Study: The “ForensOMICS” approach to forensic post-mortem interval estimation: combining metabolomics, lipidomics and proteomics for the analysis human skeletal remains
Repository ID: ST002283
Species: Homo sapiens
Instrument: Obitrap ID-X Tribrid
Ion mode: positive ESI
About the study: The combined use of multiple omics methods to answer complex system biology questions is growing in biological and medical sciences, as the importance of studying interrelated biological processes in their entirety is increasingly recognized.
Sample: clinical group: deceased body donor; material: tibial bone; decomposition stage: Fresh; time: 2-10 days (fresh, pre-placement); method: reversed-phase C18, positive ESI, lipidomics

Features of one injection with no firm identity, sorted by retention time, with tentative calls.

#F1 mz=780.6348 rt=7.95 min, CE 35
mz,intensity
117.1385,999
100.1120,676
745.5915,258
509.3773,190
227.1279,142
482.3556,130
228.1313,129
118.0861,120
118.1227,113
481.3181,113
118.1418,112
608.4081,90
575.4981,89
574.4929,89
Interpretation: By mass alone: 118.1227 C6H16NO+, 118.0861 C5H12NO2+, 117.1385 C6H17N2+, 100.1120 C6H14N+. The spectrum may be mixed.

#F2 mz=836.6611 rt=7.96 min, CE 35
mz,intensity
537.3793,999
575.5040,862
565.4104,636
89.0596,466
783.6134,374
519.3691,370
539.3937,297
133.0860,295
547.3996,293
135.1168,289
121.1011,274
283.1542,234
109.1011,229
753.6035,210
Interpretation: Tentative composition C49H90NO9+. The spectrum may be mixed.
Peaks:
109.1011 C8H13+
121.1011 C9H13+
135.1168 C10H15+
283.1542 C15H23O5+
519.3691 C31H51O6+
537.3793 C31H53O7+
539.3937 C31H55O7+
547.3996 C33H55O6+
565.4104 C33H57O7+
575.5040 C37H67O4+
753.6035 C48H81O6+ (CH9NO3 lost)
783.6134 C49H83O7+ (2 H2O + NH3 lost)

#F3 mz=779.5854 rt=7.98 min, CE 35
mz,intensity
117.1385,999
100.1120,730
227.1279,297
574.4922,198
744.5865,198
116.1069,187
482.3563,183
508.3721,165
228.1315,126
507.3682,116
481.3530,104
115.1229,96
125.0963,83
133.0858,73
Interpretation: By mass alone: 133.0858 C6H13O3+, 125.0963 C8H13O+, 117.1385 C6H17N2+, 116.1069 C6H14NO+, 115.1229 C6H15N2+, 100.1120 C6H14N+.

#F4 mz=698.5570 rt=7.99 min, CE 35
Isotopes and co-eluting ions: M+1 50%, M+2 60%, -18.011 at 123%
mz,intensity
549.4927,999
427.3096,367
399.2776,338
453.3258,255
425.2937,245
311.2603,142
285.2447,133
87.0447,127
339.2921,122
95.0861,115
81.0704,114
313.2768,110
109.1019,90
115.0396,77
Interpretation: Tentative composition C40H76NO8+.

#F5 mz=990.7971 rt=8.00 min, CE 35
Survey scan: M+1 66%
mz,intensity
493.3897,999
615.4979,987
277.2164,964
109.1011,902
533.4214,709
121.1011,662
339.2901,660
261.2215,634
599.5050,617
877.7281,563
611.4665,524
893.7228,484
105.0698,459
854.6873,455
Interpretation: By mass alone: 121.1011 C9H13+, 109.1011 C8H13+, 105.0698 C8H9+.

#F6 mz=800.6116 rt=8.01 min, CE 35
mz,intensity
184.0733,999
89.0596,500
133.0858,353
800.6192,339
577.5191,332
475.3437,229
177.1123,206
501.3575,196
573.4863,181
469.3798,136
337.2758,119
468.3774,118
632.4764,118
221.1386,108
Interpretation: By mass alone: 133.0858 C6H13O3+, 89.0596 C4H9O2+. Often a marker: 133.0858 (polyethylene glycol unit), 89.0596 (polyethylene glycol unit); isomers are possible.

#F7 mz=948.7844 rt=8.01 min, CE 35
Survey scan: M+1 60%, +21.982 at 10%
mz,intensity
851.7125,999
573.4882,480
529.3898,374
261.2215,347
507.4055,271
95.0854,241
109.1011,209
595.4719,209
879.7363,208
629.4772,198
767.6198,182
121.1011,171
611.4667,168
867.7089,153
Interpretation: By mass alone: 121.1011 C9H13+, 109.1011 C8H13+, 95.0854 C7H11+.

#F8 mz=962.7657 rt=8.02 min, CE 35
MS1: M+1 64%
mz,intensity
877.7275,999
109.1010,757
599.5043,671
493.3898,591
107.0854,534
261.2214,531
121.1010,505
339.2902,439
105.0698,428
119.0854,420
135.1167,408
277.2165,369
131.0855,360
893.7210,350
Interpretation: By mass alone: 135.1167 C10H15+, 131.0855 C10H11+, 121.1010 C9H13+, 119.0854 C9H11+, 109.1010 C8H13+, 107.0854 C8H11+, 105.0698 C8H9+.

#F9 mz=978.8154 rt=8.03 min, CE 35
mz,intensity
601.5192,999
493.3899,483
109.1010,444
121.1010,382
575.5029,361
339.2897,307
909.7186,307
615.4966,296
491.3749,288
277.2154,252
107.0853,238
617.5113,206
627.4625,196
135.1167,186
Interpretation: By mass alone: 135.1167 C10H15+, 121.1010 C9H13+, 109.1010 C8H13+, 107.0853 C8H11+.

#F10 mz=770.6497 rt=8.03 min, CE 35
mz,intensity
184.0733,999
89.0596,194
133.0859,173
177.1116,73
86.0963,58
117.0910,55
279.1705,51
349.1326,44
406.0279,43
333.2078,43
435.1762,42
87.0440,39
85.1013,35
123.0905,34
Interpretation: By mass alone: 133.0859 C6H13O3+, 117.0910 C6H13O2+, 89.0596 C4H9O2+, 86.0963 C5H12N+. Often a marker: 133.0859 (polyethylene glycol unit), 89.0596 (polyethylene glycol unit); isomers are possible. The spectrum may be mixed.

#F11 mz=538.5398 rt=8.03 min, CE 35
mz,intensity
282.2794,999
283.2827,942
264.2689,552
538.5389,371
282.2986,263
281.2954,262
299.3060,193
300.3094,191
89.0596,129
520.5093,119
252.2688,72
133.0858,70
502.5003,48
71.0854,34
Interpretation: [M+H]+ of C34H68N2O2; a weak lead is N-[2-(hexadecanoylamino)ethyl]hexadecanamide, CCCCCCCCCCCCCCCC(=O)NCCNC(=O)CCCCCCCCCCCCCCC or something close to it. What was isolated is the M+1 isotope of that ion. Estimated probability 0.63. The spectrum may be mixed.

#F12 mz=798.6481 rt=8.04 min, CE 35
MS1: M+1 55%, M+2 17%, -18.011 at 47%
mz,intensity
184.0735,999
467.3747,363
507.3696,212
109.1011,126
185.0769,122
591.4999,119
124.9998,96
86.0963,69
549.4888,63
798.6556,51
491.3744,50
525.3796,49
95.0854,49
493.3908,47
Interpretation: By mass alone: 109.1011 C8H13+, 86.0963 C5H12N+.

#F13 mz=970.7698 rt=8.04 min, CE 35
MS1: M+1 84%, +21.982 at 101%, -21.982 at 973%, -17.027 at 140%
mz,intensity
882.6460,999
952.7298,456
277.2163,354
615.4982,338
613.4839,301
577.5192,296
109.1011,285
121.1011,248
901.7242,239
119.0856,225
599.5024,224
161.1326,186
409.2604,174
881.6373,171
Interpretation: By mass alone: 161.1326 C12H17+, 121.1011 C9H13+, 119.0856 C9H11+, 109.1011 C8H13+.

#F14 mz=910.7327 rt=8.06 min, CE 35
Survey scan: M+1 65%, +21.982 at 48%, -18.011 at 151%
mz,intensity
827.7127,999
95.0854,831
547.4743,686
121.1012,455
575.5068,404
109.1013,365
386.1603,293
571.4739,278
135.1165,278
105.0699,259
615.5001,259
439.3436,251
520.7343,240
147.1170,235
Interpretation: By mass alone: 147.1170 C11H15+, 135.1165 C10H15+, 121.1012 C9H13+, 109.1013 C8H13+, 105.0699 C8H9+, 95.0854 C7H11+.

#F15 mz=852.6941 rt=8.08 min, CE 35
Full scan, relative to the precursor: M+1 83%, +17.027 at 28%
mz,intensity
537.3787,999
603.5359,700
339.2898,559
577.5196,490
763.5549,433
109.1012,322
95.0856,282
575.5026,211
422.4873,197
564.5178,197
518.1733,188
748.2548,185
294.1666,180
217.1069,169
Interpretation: By mass alone: 109.1012 C8H13+, 95.0856 C7H11+.

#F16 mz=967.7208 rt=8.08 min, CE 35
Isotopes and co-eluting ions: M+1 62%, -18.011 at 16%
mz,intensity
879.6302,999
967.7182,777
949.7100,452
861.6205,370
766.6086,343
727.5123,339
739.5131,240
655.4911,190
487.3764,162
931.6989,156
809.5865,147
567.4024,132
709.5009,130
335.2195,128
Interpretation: Precursor loses H2O to 949.7100, 2 H2O to 931.6989.

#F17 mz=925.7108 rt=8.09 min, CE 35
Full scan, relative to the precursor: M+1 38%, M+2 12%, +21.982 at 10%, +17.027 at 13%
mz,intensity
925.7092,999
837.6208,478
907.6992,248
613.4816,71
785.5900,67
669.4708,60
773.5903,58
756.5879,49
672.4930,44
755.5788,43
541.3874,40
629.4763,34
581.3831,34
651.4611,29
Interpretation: Tentative composition C55H98NaO9+.
Peaks:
581.3831 C34H54NaO6+
651.4611 C39H64NaO6+
669.4708 C39H66NaO7+
837.6208 C50H86NaO8+ (C5H12O lost)
907.6992 C55H96NaO8+ (H2O lost)
925.7092 C55H98NaO9+ (precursor)

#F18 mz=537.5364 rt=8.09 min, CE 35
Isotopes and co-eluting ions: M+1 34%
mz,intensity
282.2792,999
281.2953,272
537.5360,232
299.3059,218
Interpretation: [M+H]+ of C34H68N2O2; probably N-[2-(hexadecanoylamino)ethyl]hexadecanamide, CCCCCCCCCCCCCCCC(=O)NCCNC(=O)CCCCCCCCCCCCCCC or a near isomer. Class: Fatty Acyls. Estimated probability 0.73.
Peaks:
281.2953 C18H37N2+
282.2792 C18H36NO+
299.3059 C18H39N2O+
537.5360 C34H69N2O2+ (precursor)
Chance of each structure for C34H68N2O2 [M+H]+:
N-[2-(hexadecanoylamino)ethyl]hexadecanamide, CCCCCCCCCCCCCCCC(=O)NCCNC(=O)CCCCCCCCCCCCCCC: 73%
2-hexyl-N-[2-(2-hexyldecanoylamino)ethyl]decanamide, CCCCCCCCC(CCCCCC)C(=O)NCCNC(=O)C(CCCCCC)CCCCCCCC: 4%
something else: 23%

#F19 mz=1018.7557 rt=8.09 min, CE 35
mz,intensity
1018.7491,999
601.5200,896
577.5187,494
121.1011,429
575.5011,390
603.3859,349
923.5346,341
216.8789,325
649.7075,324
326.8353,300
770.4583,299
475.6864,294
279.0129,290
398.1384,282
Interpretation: By mass alone: 121.1011 C9H13+. The spectrum may be mixed.

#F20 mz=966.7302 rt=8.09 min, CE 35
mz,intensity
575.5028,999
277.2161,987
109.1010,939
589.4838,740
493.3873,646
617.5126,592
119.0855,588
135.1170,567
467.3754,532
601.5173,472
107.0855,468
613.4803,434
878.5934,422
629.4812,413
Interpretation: By mass alone: 135.1170 C10H15+, 119.0855 C9H11+, 109.1010 C8H13+, 107.0855 C8H11+. The spectrum may be mixed.

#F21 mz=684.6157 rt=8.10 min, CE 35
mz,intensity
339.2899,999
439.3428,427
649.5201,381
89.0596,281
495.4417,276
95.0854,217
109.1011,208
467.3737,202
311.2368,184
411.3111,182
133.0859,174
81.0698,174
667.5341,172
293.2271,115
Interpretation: Ion C41H82NO6+, likely [M+NH4]+ of C41H78O6; structure open. A better scan would help confirm this. Estimated probability 0.77. The spectrum may be mixed.
Peaks:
81.0698 C6H9+
95.0854 C7H11+
109.1011 C8H13+
293.2271 C22H29+
311.2368 C22H31O+
339.2899 C21H39O3+
495.4417 C31H59O4+

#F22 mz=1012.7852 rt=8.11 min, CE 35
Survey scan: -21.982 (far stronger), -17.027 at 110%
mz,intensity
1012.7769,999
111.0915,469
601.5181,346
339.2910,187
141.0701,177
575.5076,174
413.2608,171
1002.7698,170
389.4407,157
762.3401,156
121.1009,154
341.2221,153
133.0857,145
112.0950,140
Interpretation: By mass alone: 141.0701 C11H9+, 133.0857 C6H13O3+, 121.1009 C9H13+, 111.0915 C6H11N2+. Often a marker: 133.0857 (polyethylene glycol unit); isomers are possible.

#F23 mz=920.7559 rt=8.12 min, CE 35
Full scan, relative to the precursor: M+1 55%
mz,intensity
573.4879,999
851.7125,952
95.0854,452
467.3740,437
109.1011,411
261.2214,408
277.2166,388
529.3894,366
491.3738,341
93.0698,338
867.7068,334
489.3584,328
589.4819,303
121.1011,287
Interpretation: Tentative composition C55H102NO9+. Estimated probability 0.71.
Peaks:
93.0698 C7H9+
95.0854 C7H11+
109.1011 C8H13+
121.1011 C9H13+
261.2214 C18H29O+
277.2166 C18H29O2+
467.3740 C28H51O5+
489.3584 C30H49O5+
491.3738 C30H51O5+
573.4879 C37H65O4+
589.4819 C37H65O5+
867.7068 C55H95O7+ (2 H2O + NH3 lost)

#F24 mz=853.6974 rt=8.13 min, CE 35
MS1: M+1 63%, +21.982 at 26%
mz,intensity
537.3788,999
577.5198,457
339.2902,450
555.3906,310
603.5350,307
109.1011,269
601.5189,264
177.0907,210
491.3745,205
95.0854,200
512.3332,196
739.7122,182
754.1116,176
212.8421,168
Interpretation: By mass alone: 109.1011 C8H13+, 95.0854 C7H11+.

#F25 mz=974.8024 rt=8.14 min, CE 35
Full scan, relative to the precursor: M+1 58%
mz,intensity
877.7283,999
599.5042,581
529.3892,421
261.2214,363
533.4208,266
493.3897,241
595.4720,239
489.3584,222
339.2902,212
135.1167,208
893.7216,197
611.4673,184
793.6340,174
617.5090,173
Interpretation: By mass alone: 135.1167 C10H15+.

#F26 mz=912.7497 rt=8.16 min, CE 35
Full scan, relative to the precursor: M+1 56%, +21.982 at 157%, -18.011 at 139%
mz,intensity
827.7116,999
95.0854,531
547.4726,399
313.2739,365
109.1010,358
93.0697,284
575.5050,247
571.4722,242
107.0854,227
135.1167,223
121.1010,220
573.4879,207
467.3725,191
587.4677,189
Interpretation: By mass alone: 135.1167 C10H15+, 121.1010 C9H13+, 109.1010 C8H13+, 107.0854 C8H11+, 95.0854 C7H11+, 93.0697 C7H9+.

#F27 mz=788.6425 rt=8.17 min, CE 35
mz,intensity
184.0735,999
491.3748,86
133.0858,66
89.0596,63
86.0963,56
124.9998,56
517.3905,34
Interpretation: By mass alone: 133.0858 C6H13O3+, 89.0596 C4H9O2+, 86.0963 C5H12N+. The spectrum may be mixed.

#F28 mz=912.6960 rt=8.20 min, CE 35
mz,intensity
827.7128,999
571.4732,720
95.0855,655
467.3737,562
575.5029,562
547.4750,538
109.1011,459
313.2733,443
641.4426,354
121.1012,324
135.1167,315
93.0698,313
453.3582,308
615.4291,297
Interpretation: By mass alone: 135.1167 C10H15+, 121.1012 C9H13+, 109.1011 C8H13+, 95.0855 C7H11+, 93.0698 C7H9+.

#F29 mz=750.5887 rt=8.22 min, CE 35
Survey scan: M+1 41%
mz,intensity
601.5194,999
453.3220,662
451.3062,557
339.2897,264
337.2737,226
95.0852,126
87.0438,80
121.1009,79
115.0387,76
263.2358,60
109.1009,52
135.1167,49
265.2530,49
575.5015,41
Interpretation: Tentative composition C44H80NO8+.
Peaks:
87.0438 C4H7O2+
95.0852 C7H11+
109.1009 C8H13+
115.0387 C5H7O3+
121.1009 C9H13+
135.1167 C10H15+
263.2358 C18H31O+
265.2530 C18H33O+
337.2737 C21H37O3+
339.2897 C21H39O3+
451.3062 C26H43O6+
453.3220 C26H45O6+
575.5015 C37H67O4+
601.5194 C39H69O4+
